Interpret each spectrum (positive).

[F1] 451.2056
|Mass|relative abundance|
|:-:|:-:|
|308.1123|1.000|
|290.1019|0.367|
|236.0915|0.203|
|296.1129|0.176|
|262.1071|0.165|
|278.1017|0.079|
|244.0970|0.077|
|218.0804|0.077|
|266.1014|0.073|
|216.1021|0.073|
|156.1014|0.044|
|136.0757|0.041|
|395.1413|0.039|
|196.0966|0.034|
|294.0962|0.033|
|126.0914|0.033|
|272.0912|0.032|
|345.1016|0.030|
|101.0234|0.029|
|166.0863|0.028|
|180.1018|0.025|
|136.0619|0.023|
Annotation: Fragments: 308.1123 C15H18NO6+, 296.1129 C14H18NO6+, 290.1019 C15H16NO5+, 236.0915 C12H14NO4+. Tentative composition C22H31N2O8+. Estimated probability 0.83. RT 245 s.

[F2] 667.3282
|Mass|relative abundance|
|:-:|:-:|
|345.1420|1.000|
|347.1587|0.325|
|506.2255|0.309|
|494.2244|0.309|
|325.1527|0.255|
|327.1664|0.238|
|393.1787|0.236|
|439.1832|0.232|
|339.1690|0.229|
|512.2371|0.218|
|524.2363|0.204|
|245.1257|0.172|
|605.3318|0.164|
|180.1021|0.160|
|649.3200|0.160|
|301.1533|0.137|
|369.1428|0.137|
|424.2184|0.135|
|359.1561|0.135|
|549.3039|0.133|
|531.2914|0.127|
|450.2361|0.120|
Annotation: Peaks explained: 506.2255 C26H33N3NaO6+, 347.1587 C16H24N2NaO5+, 345.1420 C16H22N2NaO5+. Ion C33H48N4NaO9+, likely [M+Na]+ of C33H48N4O9; structure open. Estimated probability 0.74. RT 246 s.

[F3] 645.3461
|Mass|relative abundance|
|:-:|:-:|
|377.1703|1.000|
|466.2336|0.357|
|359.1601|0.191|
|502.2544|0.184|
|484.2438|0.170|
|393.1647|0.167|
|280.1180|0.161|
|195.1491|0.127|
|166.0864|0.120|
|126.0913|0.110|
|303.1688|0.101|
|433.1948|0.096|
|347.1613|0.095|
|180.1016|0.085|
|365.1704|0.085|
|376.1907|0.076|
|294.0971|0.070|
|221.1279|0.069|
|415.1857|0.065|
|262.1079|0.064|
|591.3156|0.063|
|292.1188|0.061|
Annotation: Assigned ions: 466.2336 C26H32N3O5+, 377.1703 C19H25N2O6+, 359.1601 C19H23N2O5+. Ion C33H49N4O9+, likely [M+H]+ of C33H48N4O9; structure open. Estimated probability 0.73. RT 252 s.

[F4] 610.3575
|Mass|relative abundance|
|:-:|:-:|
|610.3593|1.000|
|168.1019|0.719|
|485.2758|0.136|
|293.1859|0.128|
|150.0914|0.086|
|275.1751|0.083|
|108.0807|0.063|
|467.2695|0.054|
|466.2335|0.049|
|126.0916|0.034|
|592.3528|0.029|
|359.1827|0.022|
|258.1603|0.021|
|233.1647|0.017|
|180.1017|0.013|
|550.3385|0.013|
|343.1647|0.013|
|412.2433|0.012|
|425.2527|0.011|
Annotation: Assigned ions: 485.2758 C26H37N4O5+, 293.1859 C16H25N2O3+, 168.1019 C9H14NO2+, 150.0914 C9H12NO+. Tentative composition C33H48N5O6+. Estimated probability 0.73. RT 255 s.

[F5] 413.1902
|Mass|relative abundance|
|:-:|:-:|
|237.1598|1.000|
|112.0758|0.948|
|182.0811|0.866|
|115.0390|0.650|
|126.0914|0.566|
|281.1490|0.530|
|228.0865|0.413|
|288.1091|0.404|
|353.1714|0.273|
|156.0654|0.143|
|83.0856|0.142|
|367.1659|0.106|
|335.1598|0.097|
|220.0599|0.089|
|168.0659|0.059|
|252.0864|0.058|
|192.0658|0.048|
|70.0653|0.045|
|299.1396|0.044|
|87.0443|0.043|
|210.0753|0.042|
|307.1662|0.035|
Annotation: Main product ions: 237.1598 C13H21N2O2+, 182.0811 C9H12NO3+, 112.0758 C6H10NO+. Tentative composition C19H29N2O8+. Estimated probability 0.80. RT 257 s.

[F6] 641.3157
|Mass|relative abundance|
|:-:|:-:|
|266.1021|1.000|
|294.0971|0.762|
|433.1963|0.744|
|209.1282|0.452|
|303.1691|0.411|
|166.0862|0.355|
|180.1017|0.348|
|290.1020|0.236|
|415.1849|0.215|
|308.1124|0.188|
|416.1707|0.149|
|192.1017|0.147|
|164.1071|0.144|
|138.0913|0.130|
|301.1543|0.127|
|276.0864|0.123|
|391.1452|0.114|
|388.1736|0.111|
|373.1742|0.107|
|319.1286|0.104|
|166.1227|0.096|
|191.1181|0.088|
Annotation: Tentative formulas, best first: C33H45N4O9+ (100% of fragment height). Small ions: 166.1227 C10H16NO+, 164.1071 C10H14NO+, 138.0913 C8H12NO+. RT 260 s.

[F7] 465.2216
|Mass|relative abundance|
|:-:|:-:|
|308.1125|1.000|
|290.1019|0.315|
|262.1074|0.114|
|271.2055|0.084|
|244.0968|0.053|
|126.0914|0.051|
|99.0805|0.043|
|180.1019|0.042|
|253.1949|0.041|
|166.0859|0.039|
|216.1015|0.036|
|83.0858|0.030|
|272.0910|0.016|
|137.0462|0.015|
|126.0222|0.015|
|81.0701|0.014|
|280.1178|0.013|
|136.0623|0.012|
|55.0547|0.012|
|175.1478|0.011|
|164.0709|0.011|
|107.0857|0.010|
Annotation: Tentative formulas, best first: C23H33N2O8+ (93% of fragment height). Assuming C23H33N2O8+: main product ions: 308.1125 C15H18NO6+, 290.1019 C15H16NO5+, 262.1074 C14H16NO4+. RT 264 s.

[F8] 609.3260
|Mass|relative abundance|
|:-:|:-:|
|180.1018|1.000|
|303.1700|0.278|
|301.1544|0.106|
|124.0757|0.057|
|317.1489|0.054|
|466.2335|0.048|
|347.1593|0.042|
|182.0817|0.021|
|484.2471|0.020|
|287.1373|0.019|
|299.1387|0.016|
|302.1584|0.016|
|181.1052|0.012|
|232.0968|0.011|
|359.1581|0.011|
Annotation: Fragments: 466.2335 C26H32N3O5+, 317.1489 C17H21N2O4+, 303.1700 C17H23N2O3+, 301.1544 C17H21N2O3+, 180.1018 C10H14NO2+, 124.0757 C7H10NO+. Ion C33H45N4O7+, likely [M+H]+ of C33H44N4O7; structure open. Estimated probability 0.85. RT 265 s.
Possible structures for C33H44N4O7 [M+H]+ (probability): CCC1=C(C)C(Cc2[nH]c(Cc3[nH]c(CC4NC(=O)C(C)=C4CCO)c(C)c3CCC(=O)O)c(CCC(=O)O)c2C)NC1=O: 30% | CC=C1C(=O)NC(Cc2[nH]c(Cc3[nH]c(=CC4NC(=O)C(C)C4CC)c(=CO)c3CCC(=O)O)c(CCC(=O)O)c2C)C1C: 4% | CCC1C(=O)NC(Cc2[nH]c(Cc3[nH]c(C=C4NC(=O)C(C)C4CC)c(C)c3CCC(=O)O)c(CCC(=O)O)c2C)C1=CO: 4% | other: 62%

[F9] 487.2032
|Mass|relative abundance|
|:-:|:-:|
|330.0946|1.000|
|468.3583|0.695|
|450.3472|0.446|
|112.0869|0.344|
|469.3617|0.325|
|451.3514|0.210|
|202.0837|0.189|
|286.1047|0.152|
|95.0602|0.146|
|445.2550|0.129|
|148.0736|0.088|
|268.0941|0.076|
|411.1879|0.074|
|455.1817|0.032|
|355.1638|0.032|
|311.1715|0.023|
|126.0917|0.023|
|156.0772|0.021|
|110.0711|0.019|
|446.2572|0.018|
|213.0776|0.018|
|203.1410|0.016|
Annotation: Small ions: 112.0869 C5H10N3+, 95.0602 C5H7N2+. RT 268 s.

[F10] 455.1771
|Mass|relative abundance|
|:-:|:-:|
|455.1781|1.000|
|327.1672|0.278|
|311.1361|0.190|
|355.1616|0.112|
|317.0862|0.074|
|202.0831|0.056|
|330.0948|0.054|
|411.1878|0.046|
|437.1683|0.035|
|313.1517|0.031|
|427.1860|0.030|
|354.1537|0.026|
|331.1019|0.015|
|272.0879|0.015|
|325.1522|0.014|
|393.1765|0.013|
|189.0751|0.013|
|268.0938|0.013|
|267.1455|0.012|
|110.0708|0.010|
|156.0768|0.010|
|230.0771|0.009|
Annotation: Main product ions: 327.1672 C17H24N2NaO3+, 311.1361 C16H20N2NaO3+. Ion C22H28N2NaO7+, likely [M+Na]+ of C22H28N2O7; structure open. Estimated probability 0.76. RT 269 s.

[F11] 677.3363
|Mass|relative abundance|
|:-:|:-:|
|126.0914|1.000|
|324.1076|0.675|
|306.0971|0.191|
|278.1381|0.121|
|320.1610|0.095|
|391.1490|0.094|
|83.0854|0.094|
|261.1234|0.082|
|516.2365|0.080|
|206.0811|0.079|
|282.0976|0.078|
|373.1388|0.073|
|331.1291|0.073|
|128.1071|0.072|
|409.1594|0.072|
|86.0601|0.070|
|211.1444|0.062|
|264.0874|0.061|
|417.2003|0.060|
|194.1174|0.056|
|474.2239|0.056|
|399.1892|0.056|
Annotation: Tentative formulas, best first: C33H49N4O11+ (100% of fragment height). Small ions: 128.1071 C7H14NO+, 126.0914 C7H12NO+, 83.0854 C6H11+. RT 269 s.

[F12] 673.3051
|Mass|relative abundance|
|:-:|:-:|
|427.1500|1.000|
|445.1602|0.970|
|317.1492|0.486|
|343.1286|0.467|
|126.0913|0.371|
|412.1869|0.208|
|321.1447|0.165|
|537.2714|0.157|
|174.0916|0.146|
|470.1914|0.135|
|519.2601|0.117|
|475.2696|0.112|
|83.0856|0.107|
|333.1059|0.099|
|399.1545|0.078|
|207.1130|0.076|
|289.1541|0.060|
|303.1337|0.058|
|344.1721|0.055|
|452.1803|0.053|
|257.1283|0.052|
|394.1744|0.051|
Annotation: Tentative formulas, best first: C33H45N4O11+ (100% of fragment height). Small ions: 126.0913 C7H12NO+, 83.0856 C6H11+. RT 272 s.

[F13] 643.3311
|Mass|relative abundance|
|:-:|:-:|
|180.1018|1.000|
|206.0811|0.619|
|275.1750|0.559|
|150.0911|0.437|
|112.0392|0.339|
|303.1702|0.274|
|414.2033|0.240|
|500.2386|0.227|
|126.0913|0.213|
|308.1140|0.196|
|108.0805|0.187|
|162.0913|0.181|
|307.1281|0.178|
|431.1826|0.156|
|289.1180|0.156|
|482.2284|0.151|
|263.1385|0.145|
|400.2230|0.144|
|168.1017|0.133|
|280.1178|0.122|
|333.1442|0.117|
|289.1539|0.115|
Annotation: Tentative composition C33H47N4O9+. This ion alone may not settle the call. Estimated probability 0.61. RT 287 s.

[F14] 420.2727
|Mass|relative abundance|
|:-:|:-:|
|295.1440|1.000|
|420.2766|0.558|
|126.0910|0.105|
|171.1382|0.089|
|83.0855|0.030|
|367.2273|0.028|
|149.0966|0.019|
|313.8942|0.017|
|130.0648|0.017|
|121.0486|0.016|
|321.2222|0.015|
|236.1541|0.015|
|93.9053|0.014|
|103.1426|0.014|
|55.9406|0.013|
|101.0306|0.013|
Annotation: Small ions: 171.1382 C10H19O2+, 126.0910 C7H12NO+. RT 287 s.

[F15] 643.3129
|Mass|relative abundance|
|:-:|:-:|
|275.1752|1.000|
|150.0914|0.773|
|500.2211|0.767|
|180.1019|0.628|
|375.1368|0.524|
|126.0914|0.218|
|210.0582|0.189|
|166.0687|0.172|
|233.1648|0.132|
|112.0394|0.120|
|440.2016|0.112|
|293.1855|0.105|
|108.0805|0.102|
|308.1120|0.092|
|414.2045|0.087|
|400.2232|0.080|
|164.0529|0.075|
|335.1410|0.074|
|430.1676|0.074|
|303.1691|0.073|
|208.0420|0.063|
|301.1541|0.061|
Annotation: Fragment formulas: 500.2211 C26H34N3O5S+, 275.1752 C16H23N2O2+, 180.1019 C10H14NO2+, 150.0914 C9H12NO+. Ion C33H47N4O7S+, likely [M+H]+ of C33H46N4O7S; structure open. Estimated probability 0.75. RT 293 s.

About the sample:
Organism or sample type: Hyaena hyaena
Acquired on: Q Exactive
Preparation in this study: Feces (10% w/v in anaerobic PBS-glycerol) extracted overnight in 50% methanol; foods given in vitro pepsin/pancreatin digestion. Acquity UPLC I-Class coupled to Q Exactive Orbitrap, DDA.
Sample: method: LC-MS/MS, Q Exactive, DDA; extract: 50% methanol; material: feces
Project: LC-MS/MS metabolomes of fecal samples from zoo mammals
Keywords: Feces
Repository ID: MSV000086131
